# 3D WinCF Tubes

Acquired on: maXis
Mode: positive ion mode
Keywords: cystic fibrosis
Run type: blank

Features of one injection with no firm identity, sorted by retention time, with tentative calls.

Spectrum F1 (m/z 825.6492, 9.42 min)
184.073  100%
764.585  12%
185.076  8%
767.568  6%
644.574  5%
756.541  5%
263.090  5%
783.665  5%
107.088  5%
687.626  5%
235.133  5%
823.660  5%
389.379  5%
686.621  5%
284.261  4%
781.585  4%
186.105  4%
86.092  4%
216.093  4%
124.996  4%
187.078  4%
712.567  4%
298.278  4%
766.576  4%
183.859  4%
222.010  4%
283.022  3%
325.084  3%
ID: Ion C47H90N2O7P+, likely [M+H]+ of C47H89N2O7P; structure open.
Peaks: 235.133 C14H19O3+ | 389.379 C27H49O+ | 686.621 C41H85NO4P+ | 767.568 C43H80N2O7P+ | 781.585 C44H82N2O7P+

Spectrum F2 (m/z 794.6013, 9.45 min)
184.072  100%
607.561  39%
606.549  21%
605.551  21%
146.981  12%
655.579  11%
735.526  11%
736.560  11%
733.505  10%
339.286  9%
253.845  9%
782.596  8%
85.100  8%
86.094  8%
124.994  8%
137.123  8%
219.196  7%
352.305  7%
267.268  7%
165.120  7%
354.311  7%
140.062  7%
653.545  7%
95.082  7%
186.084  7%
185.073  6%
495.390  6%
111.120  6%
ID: A weak lead: PC O-38:5, C46H84NO7P, [M+H]+.
Peaks: 85.100 C6H13+ | 219.196 C12H27O3+ | 267.268 C18H35O+ | 339.286 C21H39O3+ | 605.551 C39H73O4+ | 655.579 C40H80O4P+ | 735.526 C43H76O7P+ | 736.560 C43H79NO6P+

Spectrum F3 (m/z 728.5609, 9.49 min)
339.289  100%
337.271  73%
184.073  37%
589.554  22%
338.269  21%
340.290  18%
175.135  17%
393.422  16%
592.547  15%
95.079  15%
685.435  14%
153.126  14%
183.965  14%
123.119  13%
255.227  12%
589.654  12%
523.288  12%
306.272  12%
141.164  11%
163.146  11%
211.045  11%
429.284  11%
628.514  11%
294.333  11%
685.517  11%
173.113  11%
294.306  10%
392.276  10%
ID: Tentative composition C41H79NO7P+. Likely class: Glycerophospholipids.
Peaks: 141.164 C10H21+ | 153.126 C10H17O+ | 163.146 C12H19+ | 183.965 C2H3NO7P+ | 337.271 C21H37O3+ | 338.269 C20H36NO3+ | 339.289 C21H39O3+ | 589.554 C39H73O3+ | 685.517 C39H74O7P+

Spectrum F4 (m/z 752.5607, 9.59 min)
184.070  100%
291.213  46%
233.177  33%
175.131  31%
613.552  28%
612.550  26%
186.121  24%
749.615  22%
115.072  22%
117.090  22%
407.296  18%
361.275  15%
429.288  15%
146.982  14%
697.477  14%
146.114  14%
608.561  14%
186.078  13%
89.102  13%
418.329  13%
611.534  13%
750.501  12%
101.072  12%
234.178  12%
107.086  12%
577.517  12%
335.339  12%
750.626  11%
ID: Tentative composition C43H79NO7P+.

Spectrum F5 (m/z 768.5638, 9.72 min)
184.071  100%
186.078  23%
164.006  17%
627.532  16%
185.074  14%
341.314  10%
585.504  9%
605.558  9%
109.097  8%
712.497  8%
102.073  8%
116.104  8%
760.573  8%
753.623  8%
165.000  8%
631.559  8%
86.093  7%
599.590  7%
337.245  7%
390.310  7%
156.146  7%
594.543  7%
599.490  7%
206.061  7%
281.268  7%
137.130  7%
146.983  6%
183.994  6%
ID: A weak lead: SM 37:6;O3, C42H75N2O7P, [M+NH4]+.
Peaks: 146.983 C4H4O4P+ | 206.061 C14H8NO+ | 341.314 C20H41N2O2+ | 599.590 C40H75N2O+ | 712.497 C38H71N3O7P+

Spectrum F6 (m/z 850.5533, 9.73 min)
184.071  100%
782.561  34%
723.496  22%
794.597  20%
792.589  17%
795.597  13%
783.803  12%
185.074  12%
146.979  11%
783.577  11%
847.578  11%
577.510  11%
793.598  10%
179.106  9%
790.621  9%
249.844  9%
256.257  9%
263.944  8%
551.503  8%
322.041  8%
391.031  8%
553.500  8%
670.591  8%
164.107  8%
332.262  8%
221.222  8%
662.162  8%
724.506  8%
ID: Tentative composition C45H82NNaO10P+. Another ion of the same compound would help confirm this.
Peaks: 164.107 C10H14NO+ | 179.106 C11H15O2+ | 553.500 C38H65O2+

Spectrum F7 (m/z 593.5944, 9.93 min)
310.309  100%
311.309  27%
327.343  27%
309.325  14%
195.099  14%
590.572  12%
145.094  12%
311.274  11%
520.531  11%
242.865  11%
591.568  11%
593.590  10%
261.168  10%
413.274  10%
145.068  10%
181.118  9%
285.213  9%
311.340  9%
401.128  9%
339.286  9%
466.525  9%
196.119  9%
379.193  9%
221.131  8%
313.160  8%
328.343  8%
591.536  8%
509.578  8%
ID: Tentative composition C38H77N2O2+.
Possible structures for C38H76N2O2 [M+H]+ (probability): 0.38 CCCCCCCCCCCCCCCCCC(=O)NCCNC(=O)CCCCCCCCCCCCCCCCC | 0.62 not listed
Peaks: 309.325 C20H41N2+ | 310.309 C20H40NO+ | 311.274 C23H35+ | 311.340 C20H43N2+ | 509.578 C34H73N2+ | 593.590 precursor

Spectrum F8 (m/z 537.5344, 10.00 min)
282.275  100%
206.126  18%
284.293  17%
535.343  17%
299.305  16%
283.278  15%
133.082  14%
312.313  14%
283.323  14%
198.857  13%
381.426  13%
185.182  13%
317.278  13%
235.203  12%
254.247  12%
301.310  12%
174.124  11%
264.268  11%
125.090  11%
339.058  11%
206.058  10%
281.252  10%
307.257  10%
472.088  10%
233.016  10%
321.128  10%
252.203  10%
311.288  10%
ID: Tentative composition C34H69N2O2+. This scan alone may not settle the call. Some main peaks are unassigned, so the spectrum may be mixed.

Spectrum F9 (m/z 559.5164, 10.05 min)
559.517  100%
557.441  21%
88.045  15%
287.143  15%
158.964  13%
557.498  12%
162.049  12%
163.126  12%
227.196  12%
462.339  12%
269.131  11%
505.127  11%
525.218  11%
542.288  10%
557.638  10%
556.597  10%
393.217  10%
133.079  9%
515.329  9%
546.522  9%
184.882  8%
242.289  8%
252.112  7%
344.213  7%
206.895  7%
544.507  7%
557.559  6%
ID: Tentative composition C34H68N2NaO2+. Another ion of the same compound would help confirm this.

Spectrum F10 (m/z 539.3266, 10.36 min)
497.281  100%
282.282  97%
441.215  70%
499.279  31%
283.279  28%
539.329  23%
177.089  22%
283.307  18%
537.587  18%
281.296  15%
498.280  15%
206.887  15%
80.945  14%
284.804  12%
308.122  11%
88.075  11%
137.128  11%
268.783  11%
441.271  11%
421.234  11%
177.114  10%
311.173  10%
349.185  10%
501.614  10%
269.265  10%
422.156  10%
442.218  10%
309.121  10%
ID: Tentative composition C31H49NaO4P+. Another ion of the same compound would help confirm this. Some main peaks are unassigned, so the spectrum may be mixed.

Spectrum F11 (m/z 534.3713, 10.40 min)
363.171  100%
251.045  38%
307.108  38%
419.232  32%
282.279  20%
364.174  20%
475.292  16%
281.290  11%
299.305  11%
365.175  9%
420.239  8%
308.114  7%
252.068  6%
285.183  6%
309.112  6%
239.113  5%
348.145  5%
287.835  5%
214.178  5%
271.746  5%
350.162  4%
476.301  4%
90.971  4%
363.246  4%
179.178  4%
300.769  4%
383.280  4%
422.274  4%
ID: Tentative composition C31H53NO4P+.
Peaks: 179.178 C13H23+ | 251.045 C12H12O4P+ | 282.279 C18H36NO+ | 307.108 C16H20O4P+ | 363.171 C20H28O4P+ | 419.232 C24H36O4P+ | 475.292 C28H44O4P+

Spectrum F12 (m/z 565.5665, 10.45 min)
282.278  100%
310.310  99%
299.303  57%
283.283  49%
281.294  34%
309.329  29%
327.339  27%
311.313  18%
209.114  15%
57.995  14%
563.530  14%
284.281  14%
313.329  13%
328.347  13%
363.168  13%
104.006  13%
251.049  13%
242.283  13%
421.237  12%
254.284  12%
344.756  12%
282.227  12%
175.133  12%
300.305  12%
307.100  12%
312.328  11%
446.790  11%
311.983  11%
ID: Tentative composition C36H73N2O2+.

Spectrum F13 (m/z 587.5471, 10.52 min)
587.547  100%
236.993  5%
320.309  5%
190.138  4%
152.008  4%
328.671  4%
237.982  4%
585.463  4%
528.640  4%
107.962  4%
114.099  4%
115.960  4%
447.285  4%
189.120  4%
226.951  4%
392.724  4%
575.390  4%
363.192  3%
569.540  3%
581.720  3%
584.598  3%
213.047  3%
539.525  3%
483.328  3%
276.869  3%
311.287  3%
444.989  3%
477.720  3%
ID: Tentative composition C36H72N2NaO2+. Another ion of the same compound would help confirm this.

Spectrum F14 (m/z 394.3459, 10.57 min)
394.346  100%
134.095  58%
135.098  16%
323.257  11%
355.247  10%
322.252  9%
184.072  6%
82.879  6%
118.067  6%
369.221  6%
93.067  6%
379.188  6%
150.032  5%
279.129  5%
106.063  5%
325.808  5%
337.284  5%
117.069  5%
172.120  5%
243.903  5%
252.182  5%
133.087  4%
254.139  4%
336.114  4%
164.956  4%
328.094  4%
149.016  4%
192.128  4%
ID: Ion C28H44N+, likely [M+H]+ of C28H43N; structure open. Likely class: Benzene and substituted derivatives.
Possible structures for C28H43N [M+H]+ (probability): 0.30 DODPA, CC(C)(C)CC(C)(C)c1ccc(Nc2ccc(C(C)(C)CC(C)(C)C)cc2)cc1 | 0.05 CCC(C)CC(C)(C)c1ccc(Nc2ccc(C(C)(C)CC(C)(C)C)cc2)cc1 | 0.65 not listed
Peaks: 117.069 C9H9+ | 134.095 C9H12N+ | 322.252 C23H32N+ | 394.346 precursor

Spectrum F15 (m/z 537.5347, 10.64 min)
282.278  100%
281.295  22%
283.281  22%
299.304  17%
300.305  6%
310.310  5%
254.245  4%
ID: Tentative composition C34H69N2O2+. This scan alone may not settle the call.
Possible structures for C34H68N2O2 [M+H]+ (probability): 0.24 N-[2-(hexadecanoylamino)ethyl]hexadecanamide, CCCCCCCCCCCCCCCC(=O)NCCNC(=O)CCCCCCCCCCCCCCC | 0.04 2-hexyl-N-[2-(2-hexyldecanoylamino)ethyl]decanamide, CCCCCCCCC(CCCCCC)C(=O)NCCNC(=O)C(CCCCCC)CCCCCCCC | 0.72 not listed
Peaks: 281.295 C18H37N2+ | 282.278 C18H36NO+ | 299.304 C18H39N2O+ | 310.310 C20H40NO+

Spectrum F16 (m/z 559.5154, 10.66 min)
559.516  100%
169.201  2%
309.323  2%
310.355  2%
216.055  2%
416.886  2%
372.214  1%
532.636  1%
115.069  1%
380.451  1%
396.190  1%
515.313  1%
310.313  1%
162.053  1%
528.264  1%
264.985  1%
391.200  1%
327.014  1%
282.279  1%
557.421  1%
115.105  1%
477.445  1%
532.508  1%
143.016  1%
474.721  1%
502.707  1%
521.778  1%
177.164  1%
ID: Tentative composition C34H68N2NaO2+. Another ion of the same compound would help confirm this.

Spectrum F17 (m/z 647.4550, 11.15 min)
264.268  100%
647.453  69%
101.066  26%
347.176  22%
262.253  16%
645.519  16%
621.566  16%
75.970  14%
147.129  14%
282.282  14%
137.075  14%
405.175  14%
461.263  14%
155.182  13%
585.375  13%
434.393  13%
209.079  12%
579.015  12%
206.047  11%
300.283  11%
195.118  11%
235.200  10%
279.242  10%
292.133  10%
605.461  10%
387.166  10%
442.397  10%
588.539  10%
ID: Tentative composition C36H64NaO8+. Another ion of the same compound would help confirm this. Some main peaks are unassigned, so the spectrum may be mixed.

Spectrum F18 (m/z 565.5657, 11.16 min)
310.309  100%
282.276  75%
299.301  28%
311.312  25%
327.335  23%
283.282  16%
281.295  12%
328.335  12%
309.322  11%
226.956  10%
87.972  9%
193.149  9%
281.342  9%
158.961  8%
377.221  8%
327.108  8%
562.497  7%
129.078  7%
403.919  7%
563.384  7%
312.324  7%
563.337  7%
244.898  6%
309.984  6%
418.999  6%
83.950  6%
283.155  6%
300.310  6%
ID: Tentatively N-[2-(hexadecanoylamino)ethyl]octadecanamide, CCCCCCCCCCCCCCCCCC(=O)NCCNC(=O)CCCCCCCCCCCCCCC or a related isomer (C36H72N2O2, [M+H]+). This scan alone may not settle the call.
Possible structures for C36H72N2O2 [M+H]+ (probability): 0.69 N-[2-(hexadecanoylamino)ethyl]octadecanamide, CCCCCCCCCCCCCCCCCC(=O)NCCNC(=O)CCCCCCCCCCCCCCC | 0.31 not listed
Peaks: 281.295 C18H37N2+ | 282.276 C18H36NO+ | 310.309 C20H40NO+ | 312.324 C20H42NO+ | 327.335 C20H43N2O+

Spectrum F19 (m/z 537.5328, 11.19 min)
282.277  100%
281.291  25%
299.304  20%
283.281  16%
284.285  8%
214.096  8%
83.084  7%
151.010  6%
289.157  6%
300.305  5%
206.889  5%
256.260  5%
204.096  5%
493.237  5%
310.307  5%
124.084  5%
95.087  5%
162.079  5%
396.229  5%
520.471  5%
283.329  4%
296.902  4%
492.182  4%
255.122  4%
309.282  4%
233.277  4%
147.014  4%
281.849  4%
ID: Ion C34H69N2O2+, likely [M+H]+ of C34H68N2O2; structure open. This scan alone may not settle the call.
Possible structures for C34H68N2O2 [M+H]+ (probability): 0.15 N-[2-(hexadecanoylamino)ethyl]hexadecanamide, CCCCCCCCCCCCCCCC(=O)NCCNC(=O)CCCCCCCCCCCCCCC | 0.85 not listed
Peaks: 282.277 C18H36NO+ | 299.304 C18H39N2O+ | 310.307 C20H40NO+
